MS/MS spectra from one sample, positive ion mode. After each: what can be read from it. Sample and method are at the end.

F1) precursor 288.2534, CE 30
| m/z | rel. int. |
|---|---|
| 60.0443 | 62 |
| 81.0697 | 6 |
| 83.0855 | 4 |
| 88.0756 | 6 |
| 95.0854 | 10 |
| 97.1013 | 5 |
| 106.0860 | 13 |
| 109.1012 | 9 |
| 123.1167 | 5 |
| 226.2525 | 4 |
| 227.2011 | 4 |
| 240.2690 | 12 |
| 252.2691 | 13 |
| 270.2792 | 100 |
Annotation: Ion formula C16H34NO3+; adduct and structure open. The spectrum may be mixed. Elutes at 140 s.

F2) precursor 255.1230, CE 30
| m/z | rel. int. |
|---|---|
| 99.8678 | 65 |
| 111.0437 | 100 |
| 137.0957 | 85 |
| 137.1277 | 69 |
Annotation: Best ion formula, uncertain: C13H19O5+. This scan alone may not settle the call. The spectrum may be mixed. Elutes at 140 s.
Assigned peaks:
137.0957: C9H13O+
111.0437: C6H7O2+

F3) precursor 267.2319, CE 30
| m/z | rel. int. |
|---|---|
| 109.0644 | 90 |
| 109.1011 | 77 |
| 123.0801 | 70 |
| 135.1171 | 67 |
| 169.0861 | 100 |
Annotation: Best ion formula, uncertain: C17H31O2+. The spectrum may be mixed. Elutes at 140 s.
Ranked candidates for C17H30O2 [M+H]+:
Hydroprene, CCOC(=O)C=C(C)C=CCC(C)CCCC(C)C: 0.30
Capensifuranone, CCCC(C)CC(C)CC(C)C1OC(=O)C(C)=C1C: 0.09
13-hydroxy-5,9,13-trimethyltetradeca-4,6-dien-3-one, CCC(=O)C=C(C)C=CCC(C)CCCC(C)(C)O: 0.04
something else: 0.57
Assigned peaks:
135.1171: C10H15+
123.0801: C8H11O+
109.1011: C8H13+
109.0644: C7H9O+

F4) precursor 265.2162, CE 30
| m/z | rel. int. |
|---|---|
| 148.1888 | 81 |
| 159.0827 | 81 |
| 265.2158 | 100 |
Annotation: Best ion formula, uncertain: C17H29O2+. Another ion of the same compound would help confirm this. The spectrum may be mixed. Elutes at 141 s.

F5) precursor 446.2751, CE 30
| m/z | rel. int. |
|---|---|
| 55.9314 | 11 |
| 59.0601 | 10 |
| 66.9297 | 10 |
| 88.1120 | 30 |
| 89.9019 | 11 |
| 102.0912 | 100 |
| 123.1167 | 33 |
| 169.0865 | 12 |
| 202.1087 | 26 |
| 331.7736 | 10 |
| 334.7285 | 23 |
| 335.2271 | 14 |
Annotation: Small ions: 123.1167 C9H15+, 102.0912 C5H12NO+, 88.1120 C5H14N+, 59.0601 C2H7N2+. The spectrum may be mixed. Elutes at 141 s.

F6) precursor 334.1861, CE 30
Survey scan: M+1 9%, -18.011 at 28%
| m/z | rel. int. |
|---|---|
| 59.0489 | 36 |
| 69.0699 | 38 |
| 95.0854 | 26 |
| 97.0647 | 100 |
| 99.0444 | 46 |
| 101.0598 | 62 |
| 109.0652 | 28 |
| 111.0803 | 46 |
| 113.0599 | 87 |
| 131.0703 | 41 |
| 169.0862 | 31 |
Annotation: Ion C15H28NO7+, likely [M+NH4]+ of C15H24O7; structure open. Elutes at 141 s.
Assigned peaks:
169.0862: C9H13O3+
131.0703: C6H11O3+
113.0599: C6H9O2+
111.0803: C7H11O+
109.0652: C7H9O+
101.0598: C5H9O2+
99.0444: C5H7O2+
97.0647: C6H9O+
95.0854: C7H11+
69.0699: C5H9+
59.0489: C3H7O+

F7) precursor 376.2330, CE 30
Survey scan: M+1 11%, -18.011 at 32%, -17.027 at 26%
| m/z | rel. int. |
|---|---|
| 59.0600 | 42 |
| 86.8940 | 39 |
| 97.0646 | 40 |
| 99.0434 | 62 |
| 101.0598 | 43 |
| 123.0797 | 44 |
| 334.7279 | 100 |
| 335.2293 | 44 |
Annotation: Best ion formula, uncertain: C18H34NO7+. This scan alone may not settle the call. Elutes at 141 s.
Assigned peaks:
123.0797: C8H11O+
101.0598: C5H9O2+
99.0434: C5H7O2+
97.0646: C6H9O+

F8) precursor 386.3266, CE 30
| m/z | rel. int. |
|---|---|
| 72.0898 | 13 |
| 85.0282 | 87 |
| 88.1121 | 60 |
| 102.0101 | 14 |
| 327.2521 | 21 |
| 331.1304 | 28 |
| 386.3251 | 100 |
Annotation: Ion formula C22H44NO4+; adduct and structure open. This scan alone may not settle the call. The spectrum may be mixed. Elutes at 141 s.
Assigned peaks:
386.3251: C22H44NO4+ precursor
327.2521: C19H35O4+
88.1121: C5H14N+
85.0282: C4H5O2+

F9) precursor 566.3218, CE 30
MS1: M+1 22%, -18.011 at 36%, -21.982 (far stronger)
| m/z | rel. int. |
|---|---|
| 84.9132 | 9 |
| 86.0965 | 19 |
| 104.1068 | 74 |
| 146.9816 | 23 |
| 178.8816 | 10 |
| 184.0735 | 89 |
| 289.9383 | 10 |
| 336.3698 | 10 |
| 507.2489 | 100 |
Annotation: Ion formula C28H50NNaO7P+; adduct and structure open. Class: Glycerophospholipids. Elutes at 141 s.
Assigned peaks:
146.9816: C2H5NaO4P+
104.1068: C5H14NO+
86.0965: C5H12N+

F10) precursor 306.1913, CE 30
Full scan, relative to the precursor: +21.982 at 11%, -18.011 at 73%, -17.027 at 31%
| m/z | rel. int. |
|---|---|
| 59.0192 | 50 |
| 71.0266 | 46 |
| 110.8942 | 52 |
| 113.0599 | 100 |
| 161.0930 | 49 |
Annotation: Ion formula C14H28NO6+; adduct and structure open. This scan alone may not settle the call. Some main peaks are unassigned, so the spectrum may be mixed. Elutes at 141 s.

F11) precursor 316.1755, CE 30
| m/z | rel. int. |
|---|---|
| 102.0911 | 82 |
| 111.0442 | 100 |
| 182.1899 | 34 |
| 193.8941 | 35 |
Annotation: Best ion formula, uncertain: C15H26NO6+. This scan alone may not settle the call. The spectrum may be mixed. Elutes at 142 s.
Assigned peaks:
182.1899: C12H24N+
111.0442: C6H7O2+
102.0911: C5H12NO+

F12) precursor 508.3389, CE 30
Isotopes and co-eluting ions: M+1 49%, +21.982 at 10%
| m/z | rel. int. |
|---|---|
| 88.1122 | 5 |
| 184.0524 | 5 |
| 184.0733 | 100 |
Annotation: Tentatively the lipid LPC 17:1 (C25H50NO7P, [M+H]+). Elutes at 142 s.
Assigned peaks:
184.0733: C5H15NO4P+
88.1122: C5H14N+

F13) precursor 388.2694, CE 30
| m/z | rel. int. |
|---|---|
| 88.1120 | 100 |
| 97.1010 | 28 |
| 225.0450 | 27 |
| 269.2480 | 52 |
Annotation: Best ion formula, uncertain: C20H38NO6+. The spectrum may be mixed. Elutes at 142 s.
Assigned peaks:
97.1010: C7H13+
88.1120: C5H14N+

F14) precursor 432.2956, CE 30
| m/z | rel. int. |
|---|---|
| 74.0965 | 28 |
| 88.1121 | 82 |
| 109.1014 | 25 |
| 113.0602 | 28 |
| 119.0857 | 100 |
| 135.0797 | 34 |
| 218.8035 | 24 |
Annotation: Best ion formula, uncertain: C22H42NO7+. This scan alone may not settle the call. The spectrum may be mixed. Elutes at 142 s.
Assigned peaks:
135.0797: C9H11O+
119.0857: C9H11+
113.0602: C6H9O2+
109.1014: C8H13+
88.1121: C5H14N+
74.0965: C4H12N+

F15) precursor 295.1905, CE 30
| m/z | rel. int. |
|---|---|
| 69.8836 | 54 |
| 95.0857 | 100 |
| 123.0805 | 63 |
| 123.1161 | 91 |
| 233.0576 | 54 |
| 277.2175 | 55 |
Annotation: Best ion formula, uncertain: C17H27O4+. The spectrum may be mixed. Elutes at 142 s.
Ranked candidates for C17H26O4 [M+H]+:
CC1=CCCC(C)C(C)OC(=O)CCC(C)(O)C=CC1=O: 0.11
CC1(C)CCCC2(C1)CC2(C)C(=O)OCC(=O)OC1CC1: 0.03
something else: 0.86
Assigned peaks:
123.1161: C9H15+
123.0805: C8H11O+
95.0857: C7H11+

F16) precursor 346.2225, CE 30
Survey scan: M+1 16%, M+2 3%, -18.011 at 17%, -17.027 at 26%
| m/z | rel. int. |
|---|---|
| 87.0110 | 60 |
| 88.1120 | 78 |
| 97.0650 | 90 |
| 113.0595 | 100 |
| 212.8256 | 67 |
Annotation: Best ion formula, uncertain: C17H32NO6+. Elutes at 143 s.
Assigned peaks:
113.0595: C6H9O2+
97.0650: C6H9O+
88.1120: C5H14N+

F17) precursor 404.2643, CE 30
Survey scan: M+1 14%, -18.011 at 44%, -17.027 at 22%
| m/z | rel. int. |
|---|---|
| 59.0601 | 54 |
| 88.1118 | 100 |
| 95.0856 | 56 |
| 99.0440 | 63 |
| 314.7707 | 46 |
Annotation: Best ion formula, uncertain: C20H38NO7+. This scan alone may not settle the call. Elutes at 143 s.
Assigned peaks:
99.0440: C5H7O2+
95.0856: C7H11+
88.1118: C5H14N+

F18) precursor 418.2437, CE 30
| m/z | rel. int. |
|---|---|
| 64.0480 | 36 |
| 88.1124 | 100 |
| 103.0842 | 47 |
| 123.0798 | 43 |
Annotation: Best ion formula, uncertain: C20H36NO8+. This scan alone may not settle the call. The spectrum may be mixed. Elutes at 143 s.
Assigned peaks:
123.0798: C8H11O+
88.1124: C5H14N+

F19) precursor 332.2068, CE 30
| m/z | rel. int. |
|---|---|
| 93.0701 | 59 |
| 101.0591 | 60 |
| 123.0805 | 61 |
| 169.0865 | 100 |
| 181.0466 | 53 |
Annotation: Best ion formula, uncertain: C16H30NO6+. This scan alone may not settle the call. The spectrum may be mixed. Elutes at 143 s.
Assigned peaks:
169.0865: C9H13O3+
123.0805: C8H11O+
101.0591: C5H9O2+
93.0701: C7H9+

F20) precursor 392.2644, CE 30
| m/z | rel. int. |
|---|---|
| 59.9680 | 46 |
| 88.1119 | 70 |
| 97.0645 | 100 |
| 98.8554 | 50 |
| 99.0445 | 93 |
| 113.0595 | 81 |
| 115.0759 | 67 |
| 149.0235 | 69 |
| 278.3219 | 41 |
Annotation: Best ion formula, uncertain: C19H38NO7+. Another ion of the same compound would help confirm this. The spectrum may be mixed. Elutes at 143 s.
Assigned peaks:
149.0235: C8H5O3+
115.0759: C6H11O2+
113.0595: C6H9O2+
99.0445: C5H7O2+
97.0645: C6H9O+
88.1119: C5H14N+

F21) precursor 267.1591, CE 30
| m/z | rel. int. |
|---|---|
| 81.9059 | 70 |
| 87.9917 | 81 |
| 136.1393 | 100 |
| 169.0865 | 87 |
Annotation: Ion formula C15H23O4+; adduct and structure open. This scan alone may not settle the call. Some main peaks are unassigned, so the spectrum may be mixed. The spectrum may be mixed. Elutes at 143 s.

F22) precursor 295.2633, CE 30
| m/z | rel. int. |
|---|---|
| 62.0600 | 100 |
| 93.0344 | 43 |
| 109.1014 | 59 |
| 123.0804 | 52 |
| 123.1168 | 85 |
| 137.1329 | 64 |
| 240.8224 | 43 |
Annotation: Ion formula C19H35O2+; adduct and structure open. This scan alone may not settle the call. The spectrum may be mixed. Elutes at 143 s.
Assigned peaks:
137.1329: C10H17+
123.1168: C9H15+
123.0804: C8H11O+
109.1014: C8H13+

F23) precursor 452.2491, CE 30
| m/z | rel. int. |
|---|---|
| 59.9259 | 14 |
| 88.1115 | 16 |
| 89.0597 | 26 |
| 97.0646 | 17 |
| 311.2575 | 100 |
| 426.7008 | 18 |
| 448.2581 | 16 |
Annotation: Formula candidates: C20H38NO10+ (66% of fragment height). If C20H38NO10+: assigned ions: 311.2575 C19H35O3+, 97.0646 C6H9O+, 89.0597 C4H9O2+. The spectrum may be mixed. Elutes at 143 s.

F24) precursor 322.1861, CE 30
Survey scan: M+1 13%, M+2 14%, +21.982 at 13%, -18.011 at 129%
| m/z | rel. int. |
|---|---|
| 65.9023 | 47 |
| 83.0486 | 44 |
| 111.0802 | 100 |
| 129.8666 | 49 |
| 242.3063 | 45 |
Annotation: Best ion formula, uncertain: C14H28NO7+. Another ion of the same compound would help confirm this. Elutes at 143 s.
Assigned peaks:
111.0802: C7H11O+
83.0486: C5H7O+

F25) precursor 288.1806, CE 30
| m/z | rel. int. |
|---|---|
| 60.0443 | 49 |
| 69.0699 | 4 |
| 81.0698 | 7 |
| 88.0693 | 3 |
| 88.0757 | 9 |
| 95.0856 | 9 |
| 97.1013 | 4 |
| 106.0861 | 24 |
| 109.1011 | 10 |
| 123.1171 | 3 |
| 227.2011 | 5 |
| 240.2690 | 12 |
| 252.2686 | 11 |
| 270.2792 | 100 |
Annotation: Best ion formula, uncertain: C14H26NO5+. This scan alone may not settle the call. Some main peaks are unassigned, so the spectrum may be mixed. The spectrum may be mixed. Elutes at 143 s.

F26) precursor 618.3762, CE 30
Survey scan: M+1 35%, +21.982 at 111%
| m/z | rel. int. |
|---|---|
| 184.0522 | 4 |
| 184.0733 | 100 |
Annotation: Best ion formula, uncertain: C31H57NO9P+. Elutes at 143 s.
Assigned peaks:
184.0733: C5H15NO4P+

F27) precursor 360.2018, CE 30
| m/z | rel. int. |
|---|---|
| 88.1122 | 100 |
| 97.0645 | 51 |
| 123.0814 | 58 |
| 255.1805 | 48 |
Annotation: Best ion formula, uncertain: C17H30NO7+. This scan alone may not settle the call. The spectrum may be mixed. Elutes at 143 s.
Assigned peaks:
97.0645: C6H9O+
88.1122: C5H14N+

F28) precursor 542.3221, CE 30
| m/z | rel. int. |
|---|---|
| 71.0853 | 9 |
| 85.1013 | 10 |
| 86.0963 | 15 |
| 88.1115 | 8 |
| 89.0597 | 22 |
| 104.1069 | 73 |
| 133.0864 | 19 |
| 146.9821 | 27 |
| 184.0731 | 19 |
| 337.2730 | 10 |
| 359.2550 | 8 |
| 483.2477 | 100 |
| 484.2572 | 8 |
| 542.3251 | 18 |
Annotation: Ion C26H50NNaO7P+, likely [M+Na]+ of C26H50NO7P; structure open. Class: Glycerophospholipids. The spectrum may be mixed. Elutes at 143 s.
Assigned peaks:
542.3251: C26H50NNaO7P+ precursor
483.2477: C23H41NaO7P+
359.2550: C21H36NaO3+
337.2730: C21H37O3+
146.9821: C2H5NaO4P+
104.1069: C5H14NO+
88.1115: C5H14N+
86.0963: C5H12N+
85.1013: C6H13+
71.0853: C5H11+

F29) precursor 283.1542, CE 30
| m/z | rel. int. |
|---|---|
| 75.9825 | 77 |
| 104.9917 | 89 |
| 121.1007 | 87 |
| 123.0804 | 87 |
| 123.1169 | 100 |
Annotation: Ion formula C15H23O5+; adduct and structure open. This scan alone may not settle the call. The spectrum may be mixed. Elutes at 143 s.
Assigned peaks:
123.1169: C9H15+
123.0804: C8H11O+
121.1007: C9H13+

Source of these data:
Organism or sample type: Caenorhabditis elegans
MS platform: Thermo Orbitrap ID-X Tribrid
Study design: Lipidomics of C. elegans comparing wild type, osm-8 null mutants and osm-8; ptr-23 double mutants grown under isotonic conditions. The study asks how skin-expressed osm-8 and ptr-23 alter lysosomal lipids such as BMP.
Material: whole worms (day 1 adults)
Method: positive mode lipidomics, C18
Medium: NGM plates with OP50, 51 mM NaCl
Genotype: wild type
Time: day 1 adult
Data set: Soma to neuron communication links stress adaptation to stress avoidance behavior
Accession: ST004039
